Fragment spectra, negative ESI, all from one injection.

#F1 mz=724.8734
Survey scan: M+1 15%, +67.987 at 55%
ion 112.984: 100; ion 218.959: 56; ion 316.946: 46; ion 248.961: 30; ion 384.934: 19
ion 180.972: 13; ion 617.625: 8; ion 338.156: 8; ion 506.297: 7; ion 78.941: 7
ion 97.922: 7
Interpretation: Reads as salt cluster ion (C11H7O18F6Na8-). (p = 0.54). tR 465 s. CE 40.

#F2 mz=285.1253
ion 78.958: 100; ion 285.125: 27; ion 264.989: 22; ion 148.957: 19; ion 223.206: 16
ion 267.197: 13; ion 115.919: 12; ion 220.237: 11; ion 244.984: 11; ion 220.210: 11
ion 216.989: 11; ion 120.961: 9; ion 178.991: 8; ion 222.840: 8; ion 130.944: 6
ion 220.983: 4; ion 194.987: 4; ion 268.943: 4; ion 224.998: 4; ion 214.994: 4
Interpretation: Best ion formula, uncertain: C14H22O4P-. A better scan would help confirm this. The spectrum may be mixed. tR 467 s. CE 40.

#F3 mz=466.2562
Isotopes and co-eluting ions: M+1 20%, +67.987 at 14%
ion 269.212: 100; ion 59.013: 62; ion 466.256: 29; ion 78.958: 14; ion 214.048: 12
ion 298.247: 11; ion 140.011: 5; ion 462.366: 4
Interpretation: Tentatively the lipid PE 16:0 (C21H42NO8P, [M-H]-). (p = 0.94). tR 467 s. CE 40.
Annotated peaks: 59.013 C2H3O2-; 78.958 O3P-; 140.011 C2H7NO4P-; 214.048 C5H13NO6P-; 269.212 C16H29O3-; 466.256 C21H41NO8P- precursor

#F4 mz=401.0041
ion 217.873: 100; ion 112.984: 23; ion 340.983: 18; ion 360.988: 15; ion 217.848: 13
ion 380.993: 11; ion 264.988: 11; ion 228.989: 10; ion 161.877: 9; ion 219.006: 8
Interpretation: Likely inorganic or metal-containing ion. (p = 0.65) The spectrum may be mixed. tR 467 s. CE 40.

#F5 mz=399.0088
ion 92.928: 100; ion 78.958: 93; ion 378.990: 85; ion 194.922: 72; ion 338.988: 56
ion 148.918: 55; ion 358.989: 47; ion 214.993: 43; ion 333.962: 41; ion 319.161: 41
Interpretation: Likely inorganic or metal-containing ion. A better scan would help confirm this. (p = 0.78) The spectrum may be mixed. tR 467 s. CE 40.

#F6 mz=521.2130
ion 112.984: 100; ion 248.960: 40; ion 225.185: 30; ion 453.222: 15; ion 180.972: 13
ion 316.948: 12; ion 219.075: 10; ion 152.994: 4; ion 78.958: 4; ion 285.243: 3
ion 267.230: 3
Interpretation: Probably LPG 14:1, C20H39O9P, as [M-H+HCOONa]-. This ion alone may not settle the call. (p = 0.70) The spectrum may be mixed. tR 467 s. CE 40.
Annotated peaks: 112.984 C2H2NaO4-; 219.075 C7H17NaO4P-; 225.185 C14H25O2-

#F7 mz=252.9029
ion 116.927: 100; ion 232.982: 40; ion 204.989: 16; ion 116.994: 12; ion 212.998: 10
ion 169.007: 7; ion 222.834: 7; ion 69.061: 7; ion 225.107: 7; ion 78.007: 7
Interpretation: Likely inorganic or metal-containing ion. (p = 0.80) The spectrum may be mixed. tR 466 s. CE 40.

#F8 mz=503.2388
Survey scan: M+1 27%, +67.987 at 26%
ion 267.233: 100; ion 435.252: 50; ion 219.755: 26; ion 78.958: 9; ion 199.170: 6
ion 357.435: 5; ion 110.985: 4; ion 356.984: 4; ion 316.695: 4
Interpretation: Probably LPA 18:1, C21H41O7P, as [M-H+HCOONa]-. This ion alone may not settle the call. (p = 0.81). tR 467 s. CE 40.
Annotated peaks: 78.958 O3P-; 199.170 C12H23O2-; 267.233 C17H31O2-; 435.252 C21H40O7P-

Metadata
Organism: Edwardsiella tarda
Instrument: Agilent 6470A
Run details: medium: M9 minimal medium; time: 5 h; treatment: control (no arginine); material: Bacterial cells; strain: ATCC 15947; sample source: Wild-type
Title: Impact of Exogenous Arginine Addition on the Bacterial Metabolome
